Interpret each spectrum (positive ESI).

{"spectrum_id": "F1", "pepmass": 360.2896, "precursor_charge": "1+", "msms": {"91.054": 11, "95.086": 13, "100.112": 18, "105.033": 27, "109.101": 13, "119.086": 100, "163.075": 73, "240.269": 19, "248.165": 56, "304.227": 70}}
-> Losses from the precursor: C4H8 to 304.227. Best ion formula, uncertain: C23H38NO2+. The call may need more than this one scan. Retention time: 10.4 min.

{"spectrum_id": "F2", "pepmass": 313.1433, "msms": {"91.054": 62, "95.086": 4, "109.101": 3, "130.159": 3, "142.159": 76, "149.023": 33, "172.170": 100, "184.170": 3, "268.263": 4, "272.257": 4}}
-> Best ion formula, uncertain: C19H21O4+. Retention time: 10.4 min.

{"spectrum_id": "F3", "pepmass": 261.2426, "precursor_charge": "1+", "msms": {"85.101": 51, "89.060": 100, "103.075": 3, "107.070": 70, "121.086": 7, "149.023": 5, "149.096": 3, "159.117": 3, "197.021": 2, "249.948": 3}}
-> Likely 2-(2-undecoxyethoxy)ethanol, CCCCCCCCCCCOCCOCCO or a close isomer (C15H32O3, [M+H]+). Likely class: Organooxygen compounds. Retention time: 10.5 min.
Possible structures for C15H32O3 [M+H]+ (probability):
  2-(2-undecoxyethoxy)ethanol, CCCCCCCCCCCOCCOCCO 0.71
  none of these 0.29

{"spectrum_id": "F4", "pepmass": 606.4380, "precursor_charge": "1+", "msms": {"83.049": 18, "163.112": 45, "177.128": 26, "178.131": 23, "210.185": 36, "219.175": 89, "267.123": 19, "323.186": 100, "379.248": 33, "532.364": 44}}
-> C35H60NO7+; most likely C35H59NO7 as [M+H]+. No structure assigned. Retention time: 10.6 min.

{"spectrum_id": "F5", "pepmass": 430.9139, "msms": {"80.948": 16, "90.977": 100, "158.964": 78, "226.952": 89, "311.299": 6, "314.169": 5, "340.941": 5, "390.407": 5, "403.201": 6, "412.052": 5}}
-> Probably not a sample metabolite as such: salt cluster ion, C6H6O12Na7+. Retention time: 13.0 min.

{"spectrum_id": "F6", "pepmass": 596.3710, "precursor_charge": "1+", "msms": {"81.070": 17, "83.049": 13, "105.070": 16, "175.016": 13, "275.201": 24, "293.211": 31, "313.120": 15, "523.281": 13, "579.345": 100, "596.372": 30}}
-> Losses from the precursor: NH3 to 579.345. Low-mass fragments fit 105.070 C8H9+, 83.049 C5H7O+, 81.070 C6H9+. Candidate ion formulas, none certain: C32H55NO7P+, score 0.57. Retention time: 10.7 min.

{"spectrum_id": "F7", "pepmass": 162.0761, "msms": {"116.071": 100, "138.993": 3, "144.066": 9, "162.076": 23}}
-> Losses from the precursor: CH2O2 to 116.071. C6H12NO4+; most likely C6H11NO4 as [M+H]+. No structure assigned. Retention time: 13.0 min.

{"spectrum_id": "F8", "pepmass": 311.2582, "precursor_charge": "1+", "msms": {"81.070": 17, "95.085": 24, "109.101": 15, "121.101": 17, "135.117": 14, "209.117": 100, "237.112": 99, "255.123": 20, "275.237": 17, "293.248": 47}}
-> Losses from the precursor: H2O to 293.248, 2 H2O to 275.237. Composition C19H35O3+; not identified further. Some main peaks are unassigned, so the spectrum may be mixed. Retention time: 10.6 min.

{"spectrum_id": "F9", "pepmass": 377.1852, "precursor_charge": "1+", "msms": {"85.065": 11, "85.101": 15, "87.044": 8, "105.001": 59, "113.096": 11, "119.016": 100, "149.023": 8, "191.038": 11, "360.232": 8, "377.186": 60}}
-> Composition C19H31NaO4P+; not identified further. This ion alone may not settle the call. Some main peaks are unassigned, so the spectrum may be mixed. Retention time: 10.7 min.

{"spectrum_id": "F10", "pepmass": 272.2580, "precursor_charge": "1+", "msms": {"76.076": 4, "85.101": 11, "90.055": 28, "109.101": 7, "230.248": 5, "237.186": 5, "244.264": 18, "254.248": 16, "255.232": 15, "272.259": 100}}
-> Losses from the precursor: NH3 to 255.232, H2O to 254.248, CO to 244.264, C2H2O to 230.248. A weak lead: NAE 14:0, C16H33NO2, [M+H]+. Retention time: 10.3 min.

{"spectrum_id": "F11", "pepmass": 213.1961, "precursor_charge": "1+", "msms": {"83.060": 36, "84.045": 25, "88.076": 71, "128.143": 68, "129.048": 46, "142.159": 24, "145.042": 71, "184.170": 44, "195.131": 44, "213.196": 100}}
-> Low-mass fragments fit 128.143 C8H18N+, 88.076 C4H10NO+, 83.060 C4H7N2+. Retention time: 10.8 min.

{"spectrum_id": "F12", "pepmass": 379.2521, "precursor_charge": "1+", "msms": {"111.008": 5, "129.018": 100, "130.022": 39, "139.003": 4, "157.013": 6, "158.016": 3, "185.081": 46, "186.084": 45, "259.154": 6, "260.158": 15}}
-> [M+NH4]+ of C18H32O7; best candidate, uncertain: Tributyl citrate, CCCCOC(=O)CC(O)(CC(=O)OCCCC)C(=O)OCCCC. Likely class: Carboxylic acids and derivatives. The selected precursor is its M+1 isotope peak. Retention time: 10.4 min.

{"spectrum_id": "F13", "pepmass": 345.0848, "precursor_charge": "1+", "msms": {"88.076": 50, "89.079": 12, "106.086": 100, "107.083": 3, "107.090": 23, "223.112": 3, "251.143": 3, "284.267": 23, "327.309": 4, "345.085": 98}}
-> Low-mass fragments fit 106.086 C4H12NO2+, 88.076 C4H10NO+. Candidate ion formulas, none certain: C13H18N2O7P+, score 0.12. Retention time: 10.7 min.

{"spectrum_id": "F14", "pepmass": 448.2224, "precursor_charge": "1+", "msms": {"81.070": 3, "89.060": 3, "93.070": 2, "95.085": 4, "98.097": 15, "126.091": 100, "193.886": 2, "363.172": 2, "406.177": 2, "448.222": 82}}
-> Low-mass fragments fit 126.091 C7H12NO+, 98.097 C6H12N+. Candidate ion formulas, none certain: C26H30N3O4+, score 0.20. Retention time: 10.6 min.

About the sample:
Source given for the study: Ocean Environmental Samples
MS platform: Q Exactive
Study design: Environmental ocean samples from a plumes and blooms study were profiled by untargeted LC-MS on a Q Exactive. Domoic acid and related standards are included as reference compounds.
Method: Q Exactive LC-MS
Title: 220420 PlumesBlooms EnvMetabOrbi
